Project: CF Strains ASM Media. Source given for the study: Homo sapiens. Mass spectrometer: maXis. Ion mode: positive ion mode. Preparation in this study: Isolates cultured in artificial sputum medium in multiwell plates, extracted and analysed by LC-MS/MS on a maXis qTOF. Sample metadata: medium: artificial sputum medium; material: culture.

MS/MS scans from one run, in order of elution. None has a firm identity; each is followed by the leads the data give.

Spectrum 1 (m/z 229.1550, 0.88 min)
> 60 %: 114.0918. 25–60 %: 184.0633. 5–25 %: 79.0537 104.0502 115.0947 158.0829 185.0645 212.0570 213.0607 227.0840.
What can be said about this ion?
Tentative composition C11H21N2O3+.
Assigned peaks: 79.0537: C6H7+ | 104.0502: C7H6N+ | 114.0918: C6H12NO+

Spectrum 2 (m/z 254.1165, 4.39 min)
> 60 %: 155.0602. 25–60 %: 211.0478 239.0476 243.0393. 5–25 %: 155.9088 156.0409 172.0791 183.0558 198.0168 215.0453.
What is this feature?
No annotation.

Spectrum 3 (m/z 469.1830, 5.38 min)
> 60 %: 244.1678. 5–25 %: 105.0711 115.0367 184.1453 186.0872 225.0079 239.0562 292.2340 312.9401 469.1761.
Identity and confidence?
Tentative composition C24H30NaO8+. Another ion of the same compound would help confirm this.
Assigned peaks: 105.0711: C8H9+ | 115.0367: C3H8NaO3+ | 239.0562: C11H11O6+

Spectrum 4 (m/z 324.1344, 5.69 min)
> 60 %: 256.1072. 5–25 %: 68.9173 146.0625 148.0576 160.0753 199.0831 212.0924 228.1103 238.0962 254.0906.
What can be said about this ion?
Tentative composition C18H18N3O3+.
Assigned peaks: 160.0753: C10H10NO+ | 238.0962: C14H12N3O+ (C4H6O2 lost) | 254.0906: C14H12N3O2+ (C4H6O lost) | 256.1072: C14H14N3O2+ (C4H4O lost)

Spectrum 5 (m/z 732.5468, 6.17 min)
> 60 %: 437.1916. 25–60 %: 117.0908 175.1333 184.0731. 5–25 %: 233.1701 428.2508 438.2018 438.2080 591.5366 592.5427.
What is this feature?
Not annotated.

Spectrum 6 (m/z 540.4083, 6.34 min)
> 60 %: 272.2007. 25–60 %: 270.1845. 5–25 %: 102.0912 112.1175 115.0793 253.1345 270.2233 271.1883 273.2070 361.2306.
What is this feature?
Tentative formulas, best first: C31H58NO4S+, score 0.17.

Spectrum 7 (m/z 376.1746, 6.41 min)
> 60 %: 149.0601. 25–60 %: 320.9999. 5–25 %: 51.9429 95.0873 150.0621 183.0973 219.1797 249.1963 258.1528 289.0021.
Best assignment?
Tentative composition C20H26NO6+. Some main peaks are unassigned, so the spectrum may be mixed.

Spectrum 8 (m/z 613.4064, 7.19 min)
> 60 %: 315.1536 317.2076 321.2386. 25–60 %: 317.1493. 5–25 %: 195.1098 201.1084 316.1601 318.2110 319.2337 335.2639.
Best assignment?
Unknown.

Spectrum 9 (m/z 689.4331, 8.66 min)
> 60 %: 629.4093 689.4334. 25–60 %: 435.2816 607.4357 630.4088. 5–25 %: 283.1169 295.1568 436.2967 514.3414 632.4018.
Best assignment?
Precursor loses C2H4O2 to 629.4093.

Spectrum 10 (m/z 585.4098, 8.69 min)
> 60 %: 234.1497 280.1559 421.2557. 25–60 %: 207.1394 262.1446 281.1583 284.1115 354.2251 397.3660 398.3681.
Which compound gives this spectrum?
Tentative formulas, best first: C35H57N2O3S+, score 0.11.

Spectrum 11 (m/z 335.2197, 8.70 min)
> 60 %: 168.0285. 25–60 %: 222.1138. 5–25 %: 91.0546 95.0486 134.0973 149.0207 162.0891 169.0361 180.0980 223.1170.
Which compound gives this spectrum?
Fragments with one fitting formula: 134.0973 C9H12N+, 91.0546 C7H7+.

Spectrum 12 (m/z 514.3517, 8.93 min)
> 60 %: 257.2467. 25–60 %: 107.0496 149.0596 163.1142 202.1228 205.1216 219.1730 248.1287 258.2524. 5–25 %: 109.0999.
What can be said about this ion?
No confident match or formula.

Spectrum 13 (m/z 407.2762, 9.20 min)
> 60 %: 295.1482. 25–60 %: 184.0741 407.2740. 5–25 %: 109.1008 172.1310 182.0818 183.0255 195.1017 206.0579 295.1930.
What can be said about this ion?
Tentative formulas, best first: C19H39N2O7+, score 0.09.

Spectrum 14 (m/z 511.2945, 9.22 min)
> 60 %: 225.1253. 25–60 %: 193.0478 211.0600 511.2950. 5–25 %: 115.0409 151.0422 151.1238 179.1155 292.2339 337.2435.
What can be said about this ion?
Fragments with one fitting formula: 151.1238 C9H15N2+.

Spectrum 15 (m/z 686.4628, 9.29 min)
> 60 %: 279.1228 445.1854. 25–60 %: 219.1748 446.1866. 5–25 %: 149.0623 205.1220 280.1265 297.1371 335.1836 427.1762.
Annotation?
Likely formula C40H60O8 ([M+NH4]+, ion C40H64NO8+). Likely class: Benzene and substituted derivatives.
Candidates for C40H60O8 [M+NH4]+, with the chance of each: CC(COC=O)(COC(=O)CCc1cc(C(C)(C)C)c(O)c(C(C)(C)C)c1)COC(=O)CCc1cc(C(C)(C)C)c(O)c(C(C)(C)C)c1: 8% | CC(C)(C)c1cc(CCC(=O)OCC2(COC(=O)CCc3cc(C(C)(C)C)c(O)c(C(C)(C)C)c3)COCOC2)cc(C(C)(C)C)c1O (in silico): 4% | none of these: 88%
Assigned peaks: 205.1220: C13H17O2+ | 219.1748: C15H23O+ | 279.1228: C15H19O5+ | 335.1836: C19H27O5+ | 445.1854: C24H29O8+

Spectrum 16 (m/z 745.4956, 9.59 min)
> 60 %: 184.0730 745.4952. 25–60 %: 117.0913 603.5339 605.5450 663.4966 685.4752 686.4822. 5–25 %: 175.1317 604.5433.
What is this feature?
Precursor loses C2H4O2 to 685.4752.

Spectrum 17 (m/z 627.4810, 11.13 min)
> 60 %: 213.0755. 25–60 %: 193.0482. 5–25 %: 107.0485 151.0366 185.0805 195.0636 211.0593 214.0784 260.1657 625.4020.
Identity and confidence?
Tentative composition C36H67O8+. Another ion of the same compound would help confirm this.
Assigned peaks: 107.0485: C7H7O+ | 185.0805: C9H13O4+ | 193.0482: C10H9O4+ | 195.0636: C10H11O4+ | 211.0593: C10H11O5+ | 213.0755: C10H13O5+

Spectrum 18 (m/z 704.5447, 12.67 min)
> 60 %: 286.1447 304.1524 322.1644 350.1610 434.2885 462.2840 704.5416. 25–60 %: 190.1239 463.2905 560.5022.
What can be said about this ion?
Tentative composition C42H74NO7+. A better scan would help confirm this.
Assigned peaks: 190.1239: C12H16NO+ | 286.1447: C17H20NO3+ | 304.1524: C17H22NO4+ | 322.1644: C17H24NO5+ | 350.1610: C18H24NO6+ | 434.2885: C25H40NO5+ | 462.2840: C26H40NO6+ | 560.5022: C36H66NO3+ | 704.5416: C42H74NO7+ (precursor)
